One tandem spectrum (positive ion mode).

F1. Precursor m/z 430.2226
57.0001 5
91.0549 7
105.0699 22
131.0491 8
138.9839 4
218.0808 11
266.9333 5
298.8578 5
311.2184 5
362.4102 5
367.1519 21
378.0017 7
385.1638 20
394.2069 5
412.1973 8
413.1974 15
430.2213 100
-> Neutral losses: NH3 to 413.1974. By mass alone: 105.0699 C8H9+, 91.0549 C7H7+. RT = 2.1 min

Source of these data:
Organism: Secamone ligustrifolia
Instrument: Q Exactive
Study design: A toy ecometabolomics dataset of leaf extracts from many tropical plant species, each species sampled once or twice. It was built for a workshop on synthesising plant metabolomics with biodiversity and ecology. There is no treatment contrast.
Extract: ethyl acetate (100%)
Method: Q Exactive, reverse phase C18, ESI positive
Material: leaves
Dataset: sdiv ecometabolomics toydataset
